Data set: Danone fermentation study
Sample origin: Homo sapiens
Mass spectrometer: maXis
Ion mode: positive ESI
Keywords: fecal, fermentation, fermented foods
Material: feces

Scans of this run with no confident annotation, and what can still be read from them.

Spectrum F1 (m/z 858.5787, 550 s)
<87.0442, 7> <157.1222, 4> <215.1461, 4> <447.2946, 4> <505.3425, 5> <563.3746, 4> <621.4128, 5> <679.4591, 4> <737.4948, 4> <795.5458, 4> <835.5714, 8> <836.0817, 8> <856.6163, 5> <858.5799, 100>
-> By mass alone: 87.0442 C4H7O2+.

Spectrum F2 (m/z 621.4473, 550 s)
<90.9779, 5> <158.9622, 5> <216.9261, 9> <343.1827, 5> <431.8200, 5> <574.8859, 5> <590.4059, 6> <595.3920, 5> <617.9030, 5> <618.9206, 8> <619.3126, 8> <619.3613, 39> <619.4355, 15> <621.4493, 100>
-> Tentative composition C38H62NaO5+. This ion alone may not settle the call.

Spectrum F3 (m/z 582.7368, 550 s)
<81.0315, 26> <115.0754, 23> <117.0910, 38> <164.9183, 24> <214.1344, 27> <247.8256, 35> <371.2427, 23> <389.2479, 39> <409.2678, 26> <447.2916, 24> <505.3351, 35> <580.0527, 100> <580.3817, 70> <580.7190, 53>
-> By mass alone: 117.0910 C6H13O2+, 115.0754 C6H11O2+.

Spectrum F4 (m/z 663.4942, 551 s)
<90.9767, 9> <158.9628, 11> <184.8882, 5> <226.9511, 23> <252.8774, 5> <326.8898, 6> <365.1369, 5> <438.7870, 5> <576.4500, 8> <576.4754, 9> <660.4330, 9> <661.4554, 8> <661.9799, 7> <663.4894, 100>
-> Tentative composition C36H68N2NaO7+. A better scan would help confirm this.

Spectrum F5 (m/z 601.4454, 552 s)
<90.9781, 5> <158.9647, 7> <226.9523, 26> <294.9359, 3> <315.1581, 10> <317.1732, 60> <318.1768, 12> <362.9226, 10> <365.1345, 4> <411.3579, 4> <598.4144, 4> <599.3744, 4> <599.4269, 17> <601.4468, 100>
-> Tentative composition C37H61O6+. A better scan would help confirm this.

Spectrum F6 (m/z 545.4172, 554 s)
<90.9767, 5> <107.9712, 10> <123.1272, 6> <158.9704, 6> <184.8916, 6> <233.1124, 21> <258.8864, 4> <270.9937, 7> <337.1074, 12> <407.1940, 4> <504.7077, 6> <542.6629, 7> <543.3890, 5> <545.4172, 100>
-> Tentative composition C34H57O5+. A better scan would help confirm this.

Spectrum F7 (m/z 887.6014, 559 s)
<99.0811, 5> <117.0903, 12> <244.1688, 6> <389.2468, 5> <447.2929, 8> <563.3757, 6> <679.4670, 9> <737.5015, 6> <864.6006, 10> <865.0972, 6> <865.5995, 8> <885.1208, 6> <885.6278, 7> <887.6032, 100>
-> By mass alone: 99.0811 C6H11O+.

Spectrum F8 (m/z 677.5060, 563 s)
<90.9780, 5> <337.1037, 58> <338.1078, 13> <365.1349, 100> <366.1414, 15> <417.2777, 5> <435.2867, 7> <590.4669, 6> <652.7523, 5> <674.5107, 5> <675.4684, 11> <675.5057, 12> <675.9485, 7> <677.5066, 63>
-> Tentative composition C37H70N2NaO7+.

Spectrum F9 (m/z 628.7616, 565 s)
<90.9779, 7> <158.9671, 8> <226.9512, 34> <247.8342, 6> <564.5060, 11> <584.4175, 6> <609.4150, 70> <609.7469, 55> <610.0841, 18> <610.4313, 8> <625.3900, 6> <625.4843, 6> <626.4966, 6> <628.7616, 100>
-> Reads as inorganic or metal-containing ion. A better scan would help confirm this.

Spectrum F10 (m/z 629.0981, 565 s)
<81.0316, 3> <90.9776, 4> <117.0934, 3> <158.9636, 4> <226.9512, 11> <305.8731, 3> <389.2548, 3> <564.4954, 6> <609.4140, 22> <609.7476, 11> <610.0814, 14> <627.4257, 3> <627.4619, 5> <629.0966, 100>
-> Reads as inorganic or metal-containing ion. A better scan would help confirm this.

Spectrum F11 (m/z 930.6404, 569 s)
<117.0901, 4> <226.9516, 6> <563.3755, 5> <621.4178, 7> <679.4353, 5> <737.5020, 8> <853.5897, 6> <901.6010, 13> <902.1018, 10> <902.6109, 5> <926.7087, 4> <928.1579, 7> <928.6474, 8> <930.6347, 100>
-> Mass differences fit C2H4 to 902.6109.

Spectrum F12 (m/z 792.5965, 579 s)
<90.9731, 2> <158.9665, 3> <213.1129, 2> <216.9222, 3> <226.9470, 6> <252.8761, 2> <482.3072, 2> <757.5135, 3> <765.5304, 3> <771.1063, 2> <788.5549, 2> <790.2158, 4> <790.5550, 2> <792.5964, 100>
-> Composition C44H83NNaO9+; not identified further. This ion alone may not settle the call.

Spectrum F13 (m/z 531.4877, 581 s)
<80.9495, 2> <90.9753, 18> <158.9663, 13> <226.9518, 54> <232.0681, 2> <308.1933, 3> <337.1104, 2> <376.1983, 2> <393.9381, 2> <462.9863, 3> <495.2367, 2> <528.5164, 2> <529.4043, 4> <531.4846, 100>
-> Tentative composition C32H64N2NaO2+. This ion alone may not settle the call.

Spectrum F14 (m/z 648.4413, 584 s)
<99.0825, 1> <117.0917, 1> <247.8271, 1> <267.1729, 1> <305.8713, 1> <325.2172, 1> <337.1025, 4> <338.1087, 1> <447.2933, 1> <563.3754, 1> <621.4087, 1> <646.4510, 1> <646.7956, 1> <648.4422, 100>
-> Formula candidates: C44H58NO3+, score 0.11. By mass alone: 117.0917 C6H13O2+.

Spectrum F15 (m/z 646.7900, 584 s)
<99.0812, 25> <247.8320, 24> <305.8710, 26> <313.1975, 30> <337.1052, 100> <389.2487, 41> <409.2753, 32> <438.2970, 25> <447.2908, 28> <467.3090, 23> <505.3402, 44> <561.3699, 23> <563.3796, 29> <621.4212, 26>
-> By mass alone: 99.0812 C6H11O+.

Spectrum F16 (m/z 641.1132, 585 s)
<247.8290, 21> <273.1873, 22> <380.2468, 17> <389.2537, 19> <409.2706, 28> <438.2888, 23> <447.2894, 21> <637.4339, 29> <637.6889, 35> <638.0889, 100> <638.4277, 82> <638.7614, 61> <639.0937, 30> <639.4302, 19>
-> Tentative composition C30H25O16+. A better scan would help confirm this. Some main peaks are unassigned, so the spectrum may be mixed.

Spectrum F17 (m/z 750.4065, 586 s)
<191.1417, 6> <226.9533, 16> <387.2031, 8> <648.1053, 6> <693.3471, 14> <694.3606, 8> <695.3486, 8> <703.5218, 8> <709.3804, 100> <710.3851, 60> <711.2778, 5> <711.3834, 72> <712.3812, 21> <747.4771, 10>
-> Formula candidates: C39H60NO13+, score 0.30.

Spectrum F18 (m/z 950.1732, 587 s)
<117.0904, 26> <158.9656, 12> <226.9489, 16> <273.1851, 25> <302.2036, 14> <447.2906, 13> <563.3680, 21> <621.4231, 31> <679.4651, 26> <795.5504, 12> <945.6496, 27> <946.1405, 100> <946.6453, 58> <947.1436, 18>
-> Unknown.

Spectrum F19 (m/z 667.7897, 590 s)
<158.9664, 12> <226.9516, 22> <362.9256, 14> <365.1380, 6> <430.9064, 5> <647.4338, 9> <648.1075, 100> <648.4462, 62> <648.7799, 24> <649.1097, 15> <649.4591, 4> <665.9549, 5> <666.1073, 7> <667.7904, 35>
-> Reads as inorganic or metal-containing ion. A better scan would help confirm this.

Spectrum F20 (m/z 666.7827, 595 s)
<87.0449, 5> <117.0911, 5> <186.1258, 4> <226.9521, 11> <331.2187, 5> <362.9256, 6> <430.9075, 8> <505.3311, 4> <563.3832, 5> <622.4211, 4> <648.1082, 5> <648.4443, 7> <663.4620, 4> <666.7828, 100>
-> Reads as inorganic or metal-containing ion. A better scan would help confirm this.

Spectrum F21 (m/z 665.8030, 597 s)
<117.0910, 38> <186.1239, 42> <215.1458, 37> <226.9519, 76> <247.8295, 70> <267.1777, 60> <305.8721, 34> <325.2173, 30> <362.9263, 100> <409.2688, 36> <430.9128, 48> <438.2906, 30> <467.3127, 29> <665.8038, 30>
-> Reads as inorganic or metal-containing ion. A better scan would help confirm this.

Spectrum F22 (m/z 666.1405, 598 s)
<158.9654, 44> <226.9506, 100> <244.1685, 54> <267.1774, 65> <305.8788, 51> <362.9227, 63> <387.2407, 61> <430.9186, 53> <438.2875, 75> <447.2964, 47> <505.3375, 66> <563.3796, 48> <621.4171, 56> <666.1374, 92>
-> Reads as inorganic or metal-containing ion. A better scan would help confirm this.

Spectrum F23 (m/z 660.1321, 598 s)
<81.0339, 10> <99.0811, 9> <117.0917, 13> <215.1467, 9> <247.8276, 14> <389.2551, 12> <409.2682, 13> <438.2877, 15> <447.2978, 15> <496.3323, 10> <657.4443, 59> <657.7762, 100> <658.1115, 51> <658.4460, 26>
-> By mass alone: 117.0917 C6H13O2+, 99.0811 C6H11O+, 81.0339 C5H5O+.

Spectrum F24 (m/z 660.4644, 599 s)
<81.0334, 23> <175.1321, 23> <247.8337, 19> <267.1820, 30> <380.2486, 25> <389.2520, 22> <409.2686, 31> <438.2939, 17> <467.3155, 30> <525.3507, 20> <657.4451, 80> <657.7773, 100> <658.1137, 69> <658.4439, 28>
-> No confident match or formula.

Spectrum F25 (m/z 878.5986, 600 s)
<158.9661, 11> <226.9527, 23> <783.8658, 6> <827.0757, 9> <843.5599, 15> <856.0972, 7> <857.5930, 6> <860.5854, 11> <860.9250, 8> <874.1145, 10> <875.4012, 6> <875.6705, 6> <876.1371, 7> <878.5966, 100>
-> Mass differences fit H2O to 860.5854, H2O + NH3 to 843.5599.

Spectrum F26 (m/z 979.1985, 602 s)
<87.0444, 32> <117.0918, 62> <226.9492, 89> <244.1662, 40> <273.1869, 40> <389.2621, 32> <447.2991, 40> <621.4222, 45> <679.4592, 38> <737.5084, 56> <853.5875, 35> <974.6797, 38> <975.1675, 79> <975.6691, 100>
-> By mass alone: 87.0444 C4H7O2+.

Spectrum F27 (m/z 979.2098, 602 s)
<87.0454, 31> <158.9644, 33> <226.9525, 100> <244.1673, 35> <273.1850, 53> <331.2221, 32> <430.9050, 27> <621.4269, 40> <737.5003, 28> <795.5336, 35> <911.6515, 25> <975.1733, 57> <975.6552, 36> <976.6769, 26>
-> Not annotated.

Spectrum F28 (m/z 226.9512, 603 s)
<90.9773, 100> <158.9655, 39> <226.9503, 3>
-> Reads as inorganic or metal-containing ion.

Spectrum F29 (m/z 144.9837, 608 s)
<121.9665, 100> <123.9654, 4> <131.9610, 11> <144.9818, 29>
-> Tentative composition C5H2N2NaS+. A better scan would help confirm this. Some main peaks are unassigned, so the spectrum may be mixed.
